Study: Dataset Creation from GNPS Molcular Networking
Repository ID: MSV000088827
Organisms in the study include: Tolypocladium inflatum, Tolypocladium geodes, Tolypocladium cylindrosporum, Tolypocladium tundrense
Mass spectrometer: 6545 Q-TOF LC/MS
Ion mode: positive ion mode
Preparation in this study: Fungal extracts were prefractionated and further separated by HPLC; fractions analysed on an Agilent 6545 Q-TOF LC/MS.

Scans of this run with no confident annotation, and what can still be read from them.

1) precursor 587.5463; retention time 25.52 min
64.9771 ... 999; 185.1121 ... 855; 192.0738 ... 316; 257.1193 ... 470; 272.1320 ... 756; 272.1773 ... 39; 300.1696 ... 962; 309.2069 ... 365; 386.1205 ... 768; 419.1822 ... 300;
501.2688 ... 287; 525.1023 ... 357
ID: The ion is C36H72N2NaO2+. Another ion of the same compound would help confirm this. Much of the strong signal is not assigned to this ion.

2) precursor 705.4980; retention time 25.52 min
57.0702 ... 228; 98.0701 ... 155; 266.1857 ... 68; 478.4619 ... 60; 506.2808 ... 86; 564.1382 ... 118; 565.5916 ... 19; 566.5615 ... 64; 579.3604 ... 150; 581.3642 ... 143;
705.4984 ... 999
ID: Tentative composition C45H70O4P+. A better scan would help confirm this.

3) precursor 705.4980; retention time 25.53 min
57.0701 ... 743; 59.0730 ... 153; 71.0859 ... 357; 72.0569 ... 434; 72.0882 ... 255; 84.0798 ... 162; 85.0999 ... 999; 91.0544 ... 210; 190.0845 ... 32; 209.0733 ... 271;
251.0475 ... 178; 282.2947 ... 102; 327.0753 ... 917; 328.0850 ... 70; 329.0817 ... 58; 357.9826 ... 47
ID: Fragments with one fitting formula: 91.0544 C7H7+, 84.0798 C5H10N+, 71.0859 C5H11+, 57.0701 C4H9+. No confident formula. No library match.

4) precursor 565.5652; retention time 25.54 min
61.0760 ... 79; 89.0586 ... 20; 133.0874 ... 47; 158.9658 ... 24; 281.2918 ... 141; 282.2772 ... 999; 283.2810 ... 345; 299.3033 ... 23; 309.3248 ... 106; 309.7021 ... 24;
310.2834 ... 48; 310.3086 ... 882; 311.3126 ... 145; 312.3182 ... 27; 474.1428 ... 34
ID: [M+H]+ of C36H72N2O2; probably N-[2-(hexadecanoylamino)ethyl]octadecanamide, CCCCCCCCCCCCCCCCCC(=O)NCCNC(=O)CCCCCCCCCCCCCCC or a near isomer. A better scan would help confirm this. Confidence 0.73.
Chance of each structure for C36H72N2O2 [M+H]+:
- N-[2-(hexadecanoylamino)ethyl]octadecanamide, CCCCCCCCCCCCCCCCCC(=O)NCCNC(=O)CCCCCCCCCCCCCCC 0.73
- not listed 0.27
Peaks:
- 61.0760 C2H9N2+
- 282.2772 C18H36NO+
- 309.3248 C20H41N2+
- 310.3086 C20H40NO+

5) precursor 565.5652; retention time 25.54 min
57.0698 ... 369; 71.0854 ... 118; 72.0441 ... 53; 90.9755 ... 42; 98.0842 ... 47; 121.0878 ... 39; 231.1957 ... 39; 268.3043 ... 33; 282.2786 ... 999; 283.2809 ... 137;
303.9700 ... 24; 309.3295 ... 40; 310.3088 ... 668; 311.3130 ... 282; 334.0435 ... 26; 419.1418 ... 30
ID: [M+H]+ of C36H72N2O2; a weak lead is N-[2-(hexadecanoylamino)ethyl]octadecanamide, CCCCCCCCCCCCCCCCCC(=O)NCCNC(=O)CCCCCCCCCCCCCCC or something close to it. Confidence 0.69.
Chance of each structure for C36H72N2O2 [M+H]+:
- N-[2-(hexadecanoylamino)ethyl]octadecanamide, CCCCCCCCCCCCCCCCCC(=O)NCCNC(=O)CCCCCCCCCCCCCCC 0.69
- not listed 0.31
Peaks:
- 57.0698 C4H9+
- 71.0854 C5H11+
- 72.0441 C3H6NO+
- 282.2786 C18H36NO+
- 310.3088 C20H40NO+

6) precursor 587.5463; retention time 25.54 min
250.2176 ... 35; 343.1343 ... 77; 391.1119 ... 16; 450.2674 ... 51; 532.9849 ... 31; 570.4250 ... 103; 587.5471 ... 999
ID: The ion is C36H72N2NaO2+. Another ion of the same compound would help confirm this.

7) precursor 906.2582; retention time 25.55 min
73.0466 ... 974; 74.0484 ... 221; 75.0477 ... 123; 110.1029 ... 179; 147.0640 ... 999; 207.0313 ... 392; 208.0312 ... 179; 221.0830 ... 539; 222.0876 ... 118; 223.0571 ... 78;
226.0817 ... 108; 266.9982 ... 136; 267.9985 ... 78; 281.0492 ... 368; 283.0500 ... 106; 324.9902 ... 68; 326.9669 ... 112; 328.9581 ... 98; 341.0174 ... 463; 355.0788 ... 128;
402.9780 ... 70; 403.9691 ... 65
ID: Likely siloxane background ion. Confidence 0.95.

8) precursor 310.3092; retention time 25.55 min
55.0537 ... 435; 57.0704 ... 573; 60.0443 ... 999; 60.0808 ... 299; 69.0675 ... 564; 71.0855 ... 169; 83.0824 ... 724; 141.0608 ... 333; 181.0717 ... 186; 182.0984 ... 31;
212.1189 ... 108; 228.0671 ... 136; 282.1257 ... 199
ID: Tentative composition C20H40NO+. May be an in-source fragment. Confidence 0.75.
Peaks:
- 55.0537 C4H7+
- 57.0704 C4H9+
- 60.0443 C2H6NO+
- 60.0808 C3H10N+
- 71.0855 C5H11+

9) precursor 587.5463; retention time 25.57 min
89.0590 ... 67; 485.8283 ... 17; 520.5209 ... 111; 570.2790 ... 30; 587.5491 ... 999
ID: [M+Na]+ of C36H72N2O2; a weak lead is N-[2-(hexadecanoylamino)ethyl]octadecanamide, CCCCCCCCCCCCCCCCCC(=O)NCCNC(=O)CCCCCCCCCCCCCCC or something close to it. Another ion of the same compound would help confirm this. Confidence 0.65.

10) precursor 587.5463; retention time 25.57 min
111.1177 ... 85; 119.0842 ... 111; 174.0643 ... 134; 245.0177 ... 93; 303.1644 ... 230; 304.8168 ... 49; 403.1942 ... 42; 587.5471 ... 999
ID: Tentative composition C36H72N2NaO2+. Another ion of the same compound would help confirm this.

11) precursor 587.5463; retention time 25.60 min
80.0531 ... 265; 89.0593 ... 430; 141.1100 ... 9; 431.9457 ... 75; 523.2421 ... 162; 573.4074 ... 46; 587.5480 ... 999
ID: Tentative composition C36H72N2NaO2+. Another ion of the same compound would help confirm this.

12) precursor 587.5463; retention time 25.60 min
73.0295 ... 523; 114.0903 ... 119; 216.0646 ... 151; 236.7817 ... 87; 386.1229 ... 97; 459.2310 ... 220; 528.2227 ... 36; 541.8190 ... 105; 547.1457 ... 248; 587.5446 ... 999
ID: Tentative composition C36H72N2NaO2+. Another ion of the same compound would help confirm this.

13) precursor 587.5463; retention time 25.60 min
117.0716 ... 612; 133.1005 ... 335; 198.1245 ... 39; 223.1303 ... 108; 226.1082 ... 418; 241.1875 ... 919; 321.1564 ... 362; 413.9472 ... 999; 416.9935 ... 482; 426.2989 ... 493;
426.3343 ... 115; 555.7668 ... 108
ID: Tentative composition C36H72N2NaO2+. Another ion of the same compound would help confirm this. Much of the strong signal is not assigned to this ion.

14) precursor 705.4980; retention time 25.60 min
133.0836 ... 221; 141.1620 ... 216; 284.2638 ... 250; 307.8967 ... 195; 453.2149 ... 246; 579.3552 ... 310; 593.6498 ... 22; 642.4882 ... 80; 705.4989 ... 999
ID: Tentative composition C45H70O4P+. A better scan would help confirm this.

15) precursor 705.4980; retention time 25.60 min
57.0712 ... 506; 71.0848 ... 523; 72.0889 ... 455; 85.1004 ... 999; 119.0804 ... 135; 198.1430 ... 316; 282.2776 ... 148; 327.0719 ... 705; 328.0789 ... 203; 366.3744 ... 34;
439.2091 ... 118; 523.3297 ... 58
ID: Tentative composition C45H70O4P+. A better scan would help confirm this. Much of the strong signal is not assigned to this ion.

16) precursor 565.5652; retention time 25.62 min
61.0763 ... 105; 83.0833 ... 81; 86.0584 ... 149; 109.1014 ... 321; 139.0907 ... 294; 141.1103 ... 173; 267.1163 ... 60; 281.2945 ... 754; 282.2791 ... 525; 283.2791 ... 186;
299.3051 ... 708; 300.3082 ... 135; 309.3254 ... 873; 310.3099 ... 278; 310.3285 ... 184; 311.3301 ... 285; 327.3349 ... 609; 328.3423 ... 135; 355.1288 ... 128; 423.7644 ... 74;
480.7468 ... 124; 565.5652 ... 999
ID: Likely formula C36H72N2O2 ([M+H]+, ion C36H73N2O2+). Confidence 0.82.
Chance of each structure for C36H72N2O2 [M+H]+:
- N-[2-(hexadecanoylamino)ethyl]octadecanamide, CCCCCCCCCCCCCCCCCC(=O)NCCNC(=O)CCCCCCCCCCCCCCC 0.30
- N-[4-(hexadecanoylamino)butyl]hexadecanamide, CCCCCCCCCCCCCCCC(=O)NCCCCNC(=O)CCCCCCCCCCCCCCC 0.10
- not listed 0.60
Peaks:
- 61.0763 C2H9N2+
- 109.1014 C8H13+
- 281.2945 C18H37N2+
- 282.2791 C18H36NO+
- 299.3051 C18H39N2O+
- 309.3254 C20H41N2+
- 310.3099 C20H40NO+
- 327.3349 C20H43N2O+
- 565.5652 C36H73N2O2+ precursor

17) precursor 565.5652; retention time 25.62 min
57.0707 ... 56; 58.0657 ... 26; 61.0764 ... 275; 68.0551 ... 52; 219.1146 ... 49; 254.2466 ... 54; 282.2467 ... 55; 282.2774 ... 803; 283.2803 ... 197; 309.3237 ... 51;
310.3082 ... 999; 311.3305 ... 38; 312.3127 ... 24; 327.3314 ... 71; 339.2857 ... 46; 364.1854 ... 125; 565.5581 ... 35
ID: Tentative composition C36H73N2O2+. Confidence 0.53.
Chance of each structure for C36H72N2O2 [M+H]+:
- N-[2-(hexadecanoylamino)ethyl]octadecanamide, CCCCCCCCCCCCCCCCCC(=O)NCCNC(=O)CCCCCCCCCCCCCCC 0.38
- N-[4-(hexadecanoylamino)butyl]hexadecanamide, CCCCCCCCCCCCCCCC(=O)NCCCCNC(=O)CCCCCCCCCCCCCCC 0.05
- not listed 0.57
Peaks:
- 57.0707 C4H9+
- 61.0764 C2H9N2+
- 254.2466 C16H32NO+
- 282.2774 C18H36NO+
- 310.3082 C20H40NO+

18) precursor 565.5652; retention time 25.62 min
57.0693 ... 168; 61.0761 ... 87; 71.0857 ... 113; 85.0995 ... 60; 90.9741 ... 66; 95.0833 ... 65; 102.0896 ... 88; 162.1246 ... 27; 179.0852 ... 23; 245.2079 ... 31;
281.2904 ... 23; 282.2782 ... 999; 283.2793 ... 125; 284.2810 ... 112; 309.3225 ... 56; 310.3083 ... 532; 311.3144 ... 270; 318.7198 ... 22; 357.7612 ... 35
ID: [M+H]+ of C36H72N2O2; a weak lead is N-[2-(hexadecanoylamino)ethyl]octadecanamide, CCCCCCCCCCCCCCCCCC(=O)NCCNC(=O)CCCCCCCCCCCCCCC or something close to it. Confidence 0.70.
Chance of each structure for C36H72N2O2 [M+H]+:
- N-[2-(hexadecanoylamino)ethyl]octadecanamide, CCCCCCCCCCCCCCCCCC(=O)NCCNC(=O)CCCCCCCCCCCCCCC 0.70
- not listed 0.30
Peaks:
- 57.0693 C4H9+
- 61.0761 C2H9N2+
- 71.0857 C5H11+
- 282.2782 C18H36NO+
- 310.3083 C20H40NO+

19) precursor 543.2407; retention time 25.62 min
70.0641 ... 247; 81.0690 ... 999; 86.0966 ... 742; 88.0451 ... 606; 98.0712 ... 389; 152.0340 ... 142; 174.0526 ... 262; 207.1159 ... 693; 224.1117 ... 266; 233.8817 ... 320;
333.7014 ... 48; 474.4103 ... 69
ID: Fragments with one fitting formula: 86.0966 C5H12N+, 81.0690 C6H9+, 70.0641 C4H8N+. No confident formula. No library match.

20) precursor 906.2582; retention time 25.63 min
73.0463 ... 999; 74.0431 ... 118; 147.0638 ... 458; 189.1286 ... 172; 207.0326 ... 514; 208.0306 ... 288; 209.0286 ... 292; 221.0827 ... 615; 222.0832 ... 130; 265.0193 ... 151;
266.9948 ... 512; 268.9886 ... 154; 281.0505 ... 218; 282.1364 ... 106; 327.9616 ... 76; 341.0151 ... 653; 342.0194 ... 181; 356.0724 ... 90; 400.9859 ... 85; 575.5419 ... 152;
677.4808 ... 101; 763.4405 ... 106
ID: Likely siloxane background ion. Confidence 0.95.

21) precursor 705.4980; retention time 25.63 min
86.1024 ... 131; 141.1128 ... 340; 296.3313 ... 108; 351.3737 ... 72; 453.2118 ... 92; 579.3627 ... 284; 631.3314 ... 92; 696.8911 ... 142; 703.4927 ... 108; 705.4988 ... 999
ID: Tentative composition C45H70O4P+. A better scan would help confirm this.

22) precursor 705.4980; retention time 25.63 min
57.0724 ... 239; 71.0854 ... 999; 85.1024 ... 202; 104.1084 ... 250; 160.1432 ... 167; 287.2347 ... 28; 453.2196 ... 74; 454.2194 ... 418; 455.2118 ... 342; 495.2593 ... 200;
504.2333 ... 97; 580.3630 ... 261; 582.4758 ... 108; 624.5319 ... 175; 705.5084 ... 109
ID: Tentative composition C45H70O4P+. A better scan would help confirm this.
